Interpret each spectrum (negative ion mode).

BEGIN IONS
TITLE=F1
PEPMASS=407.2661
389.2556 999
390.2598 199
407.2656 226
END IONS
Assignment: Ion formula probably C20H39O8-. This scan alone may not settle the call. tR 8.7 min.
Assigned peaks: 389.2556: C20H37O7-; 407.2656: C20H39O8- precursor

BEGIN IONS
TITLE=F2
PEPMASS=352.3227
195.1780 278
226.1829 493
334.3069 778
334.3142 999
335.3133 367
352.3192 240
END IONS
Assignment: Ion formula C22H42NO2-; adduct and structure open. This scan alone may not settle the call. tR 8.7 min.

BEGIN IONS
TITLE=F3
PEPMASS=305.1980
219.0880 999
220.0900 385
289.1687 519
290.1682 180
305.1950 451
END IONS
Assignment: Ion formula probably C15H29O6-. This scan alone may not settle the call. tR 8.7 min.

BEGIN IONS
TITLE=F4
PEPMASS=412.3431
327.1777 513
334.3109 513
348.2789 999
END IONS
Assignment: Ion formula probably C24H46NO4-. Much of the strong signal is not assigned to this ion. tR 8.8 min.

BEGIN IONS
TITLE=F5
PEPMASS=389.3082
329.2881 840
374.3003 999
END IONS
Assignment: Ion formula C25H41O3-; adduct and structure open. This scan alone may not settle the call. Much of the strong signal is not assigned to this ion. tR 8.8 min.

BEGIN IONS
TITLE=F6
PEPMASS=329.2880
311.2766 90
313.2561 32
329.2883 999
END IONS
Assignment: Ion formula probably C20H41OS-. This scan alone may not settle the call. tR 8.9 min.
Assigned peaks: 311.2766: C20H39S-; 313.2561: C19H37OS-; 329.2883: C20H41OS- precursor

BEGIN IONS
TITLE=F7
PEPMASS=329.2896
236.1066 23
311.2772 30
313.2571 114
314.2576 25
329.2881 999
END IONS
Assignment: Ion formula probably C20H41OS-. This scan alone may not settle the call. tR 8.9 min.
Assigned peaks: 311.2772: C20H39S-; 313.2571: C19H37OS-; 329.2881: C20H41OS- precursor

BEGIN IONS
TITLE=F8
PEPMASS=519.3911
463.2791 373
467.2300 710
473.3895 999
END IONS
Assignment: Ion formula C28H55O8-; adduct and structure open. This scan alone may not settle the call. Much of the strong signal is not assigned to this ion. tR 8.9 min.

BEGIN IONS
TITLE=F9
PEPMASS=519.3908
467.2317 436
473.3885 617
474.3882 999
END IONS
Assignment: Ion formula probably C28H55O8-. This scan alone may not settle the call. tR 9.0 min.

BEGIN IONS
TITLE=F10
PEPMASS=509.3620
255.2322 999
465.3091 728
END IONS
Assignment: Ion formula probably C27H54ClO6-. Another ion of the same compound would help confirm this. tR 9.1 min.
Assigned peaks: 255.2322: C16H31O2-

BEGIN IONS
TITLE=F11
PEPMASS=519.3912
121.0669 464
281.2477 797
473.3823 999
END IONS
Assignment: Ion formula probably C28H55O8-. This scan alone may not settle the call. tR 9.1 min.
Assigned peaks: 121.0669: C8H9O-; 281.2477: C18H33O2-

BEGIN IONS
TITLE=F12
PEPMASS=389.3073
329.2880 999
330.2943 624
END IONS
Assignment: Ion formula probably C25H41O3-. This scan alone may not settle the call. tR 9.1 min.

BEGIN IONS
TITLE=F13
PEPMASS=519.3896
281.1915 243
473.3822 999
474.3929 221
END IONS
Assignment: Ion formula C28H55O8-; adduct and structure open. This scan alone may not settle the call. tR 9.1 min.

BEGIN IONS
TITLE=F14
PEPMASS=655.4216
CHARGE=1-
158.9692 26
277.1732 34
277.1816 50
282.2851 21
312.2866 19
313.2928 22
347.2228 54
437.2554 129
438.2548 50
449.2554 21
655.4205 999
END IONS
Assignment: [M-H]- of C39H60O8; best candidate, uncertain: CC(C)(C)c1cc(CCC(=O)OCC(CO)(CO)COC(=O)CCc2cc(C(C)(C)C)c(O)c(C(C)(C)C)c2)cc(C(C)(C)C)c1O. This scan alone may not settle the call. tR 9.2 min.
Ranked candidates for C39H60O8 [M-H]-: CC(C)(C)c1cc(CCC(=O)OCC(CO)(CO)COC(=O)CCc2cc(C(C)(C)C)c(O)c(C(C)(C)C)c2)cc(C(C)(C)C)c1O: 66%; not listed: 34%
Assigned peaks: 277.1816: C17H25O3-; 347.2228: C21H31O4-; 437.2554: C24H37O7-; 449.2554: C25H37O7-; 655.4205: C39H59O8- precursor

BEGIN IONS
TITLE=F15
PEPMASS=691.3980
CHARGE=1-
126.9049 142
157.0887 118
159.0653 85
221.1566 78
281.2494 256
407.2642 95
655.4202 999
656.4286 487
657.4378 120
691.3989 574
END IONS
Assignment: [M+Cl]- of C39H60O8; best candidate, uncertain: CC(C)(C)c1cc(CCC(=O)OCC(CO)(CO)COC(=O)CCc2cc(C(C)(C)C)c(O)c(C(C)(C)C)c2)cc(C(C)(C)C)c1O. Another ion of the same compound would help confirm this. tR 9.2 min.
Assigned peaks: 281.2494: C18H33O2-; 407.2642: C20H39O8-; 655.4202: C39H59O8-; 656.4286: C39H60O8-•; 691.3989: C39H60ClO8- precursor

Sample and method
Sample origin: Asparagopsis taxiformis
Instrument: Bruker timsTOF
Study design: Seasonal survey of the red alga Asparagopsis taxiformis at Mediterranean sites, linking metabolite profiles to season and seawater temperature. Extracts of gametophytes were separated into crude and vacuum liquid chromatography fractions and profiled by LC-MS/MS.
Sample: time: Fall; extract: crude extract; sampling year: 2022; material: gametophyte thalli
Project: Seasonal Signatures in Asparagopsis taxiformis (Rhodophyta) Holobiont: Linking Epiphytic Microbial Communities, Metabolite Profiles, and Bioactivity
